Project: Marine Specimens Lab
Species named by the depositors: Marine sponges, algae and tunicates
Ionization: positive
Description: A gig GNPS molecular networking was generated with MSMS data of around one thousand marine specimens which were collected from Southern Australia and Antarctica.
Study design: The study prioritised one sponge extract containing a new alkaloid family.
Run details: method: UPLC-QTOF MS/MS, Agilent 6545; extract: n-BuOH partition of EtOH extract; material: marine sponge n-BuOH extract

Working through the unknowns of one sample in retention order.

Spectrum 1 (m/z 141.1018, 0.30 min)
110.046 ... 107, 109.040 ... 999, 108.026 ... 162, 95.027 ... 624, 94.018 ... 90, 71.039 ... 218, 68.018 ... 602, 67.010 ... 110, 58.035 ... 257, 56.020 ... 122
The ion is C7H13N2O+. A better scan would help confirm this. Much of the strong signal is not assigned to this ion.

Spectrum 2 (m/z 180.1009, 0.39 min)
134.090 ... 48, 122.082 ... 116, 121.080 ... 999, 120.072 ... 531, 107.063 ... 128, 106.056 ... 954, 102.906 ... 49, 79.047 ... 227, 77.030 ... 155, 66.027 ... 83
The ion is C10H14NO2+. A better scan would help confirm this. Much of the strong signal is not assigned to this ion.

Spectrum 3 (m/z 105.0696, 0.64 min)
78.039 ... 32, 77.038 ... 253 C6H5+ loss of C2H4, 75.020 ... 46, 52.028 ... 39, 51.024 ... 999 C4H3+ loss of C4H6, 50.015 ... 149
The ion is C8H9+. A better scan would help confirm this. Confidence 0.98.

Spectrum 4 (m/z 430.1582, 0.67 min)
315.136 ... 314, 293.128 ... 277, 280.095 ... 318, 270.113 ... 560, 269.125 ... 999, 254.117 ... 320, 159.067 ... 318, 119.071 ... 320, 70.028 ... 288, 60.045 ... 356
Low-mass fragments fit 70.028 C3H4NO+, 60.045 C2H6NO+. Formula candidates: C21H24N3O7+ 0.17.

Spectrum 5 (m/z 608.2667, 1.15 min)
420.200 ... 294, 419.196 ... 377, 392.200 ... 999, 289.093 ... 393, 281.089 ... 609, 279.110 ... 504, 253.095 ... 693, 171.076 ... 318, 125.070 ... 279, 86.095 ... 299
Low-mass fragments fit 86.095 C5H12N+.

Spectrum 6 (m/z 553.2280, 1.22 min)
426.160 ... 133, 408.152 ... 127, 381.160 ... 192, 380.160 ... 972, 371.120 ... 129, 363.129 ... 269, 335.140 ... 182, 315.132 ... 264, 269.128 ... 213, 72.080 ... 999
Low-mass fragments fit 72.080 C4H10N+.

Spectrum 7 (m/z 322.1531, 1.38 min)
216.104 ... 210 C13H14NO2+ loss of C6H6N2, 215.104 ... 999, 214.097 ... 158 C12H12N3O+ loss of C7H8O, 202.096 ... 411 C11H12N3O+ loss of C8H8O, 186.104 ... 155, 174.080 ... 144, 172.083 ... 176, 159.092 ... 224 C10H11N2+ loss of C9H9NO2, 158.082 ... 183, 121.066 ... 251 C8H9O+
Ion C19H20N3O2+, likely [M+H]+ of C19H19N3O2; structure open. A better scan would help confirm this. Confidence 0.89.
Candidates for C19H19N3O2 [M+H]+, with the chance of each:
Makaluvamine K, Cn1cc2c3c1C(=O)C(NCCc1ccc(O)cc1)=CC3=NCC2: 0.27
CN1CCC2=CN=C3C(=O)C(NCCc4ccc(O)cc4)=CC1=C23: 0.26
not listed: 0.47

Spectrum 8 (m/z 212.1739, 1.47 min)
152.141 ... 513, 131.083 ... 315, 83.052 ... 566, 82.068 ... 388, 79.042 ... 270, 70.065 ... 999 C4H8N+ loss of C7H14N2O, 67.055 ... 688 C5H7+ loss of C6H15N3O, 56.049 ... 491 C3H6N+ loss of C8H16N2O, 55.055 ... 521 C4H7+ loss of C7H15N3O, 55.019 ... 398 C3H3O+ loss of C8H19N3
Ion C11H22N3O+, likely [M+H]+ of C11H21N3O; structure open. A better scan would help confirm this. Confidence 0.72.
Candidates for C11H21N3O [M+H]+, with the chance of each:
6-epi-monanchorin, CCCCCC1OC2CCC1NC(=N)N2: 0.19
5-pentyl-9-oxa-2,4-diazabicyclo[4.2.1]non-2-en-3-amine, CCCCCC1N=C(N)NC2CCC1O2: 0.07
not listed: 0.74

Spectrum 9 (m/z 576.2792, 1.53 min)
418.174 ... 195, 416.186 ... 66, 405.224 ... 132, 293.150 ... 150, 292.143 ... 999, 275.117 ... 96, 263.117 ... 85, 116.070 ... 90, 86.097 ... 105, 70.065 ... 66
Low-mass fragments fit 116.070 C5H10NO2+, 86.097 C5H12N+, 70.065 C4H8N+.

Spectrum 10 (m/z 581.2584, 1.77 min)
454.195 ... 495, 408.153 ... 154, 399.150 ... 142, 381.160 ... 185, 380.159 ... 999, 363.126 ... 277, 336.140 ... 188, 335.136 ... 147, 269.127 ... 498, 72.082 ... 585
Low-mass fragments fit 72.082 C4H10N+.

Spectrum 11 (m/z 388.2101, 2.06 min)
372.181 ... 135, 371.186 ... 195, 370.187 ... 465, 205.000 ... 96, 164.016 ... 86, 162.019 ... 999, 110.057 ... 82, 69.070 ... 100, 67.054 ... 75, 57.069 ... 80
Losses from the precursor: NH3 to 371.186. Low-mass fragments fit 69.070 C5H9+, 57.069 C4H9+.

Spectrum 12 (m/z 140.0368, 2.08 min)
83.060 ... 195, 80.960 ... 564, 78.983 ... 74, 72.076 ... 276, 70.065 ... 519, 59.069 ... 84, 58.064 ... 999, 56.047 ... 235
Ion C3H10NO3S+, likely [M+H]+ of C3H9NO3S; structure open. Much of the strong signal is not assigned to this ion.

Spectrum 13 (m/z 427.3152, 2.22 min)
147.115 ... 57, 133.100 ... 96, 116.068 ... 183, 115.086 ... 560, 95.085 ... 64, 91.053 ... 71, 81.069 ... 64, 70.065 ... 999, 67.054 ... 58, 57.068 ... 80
Low-mass fragments fit 115.086 C5H11N2O+, 70.065 C4H8N+, 67.054 C5H7+.

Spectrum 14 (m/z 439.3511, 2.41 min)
116.071 ... 293 C5H10NO2+, 115.088 ... 711 C5H11N2O+, 109.100 ... 44 C8H13+, 98.072 ... 41, 95.085 ... 97 C7H11+, 93.072 ... 44, 71.069 ... 44, 71.051 ... 39, 70.065 ... 999 C4H8N+, 67.056 ... 134
Ion C25H47N2O4+, likely [M+H]+ of C25H46N2O4; structure open. Confidence 0.88.

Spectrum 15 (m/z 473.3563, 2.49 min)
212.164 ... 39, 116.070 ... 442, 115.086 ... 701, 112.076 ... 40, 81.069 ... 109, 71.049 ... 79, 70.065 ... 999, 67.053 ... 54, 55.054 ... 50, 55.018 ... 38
Low-mass fragments fit 116.070 C5H10NO2+, 115.086 C5H11N2O+, 70.065 C4H8N+, 55.054 C4H7+. Formula candidates: C25H49N2O6+ 0.33.
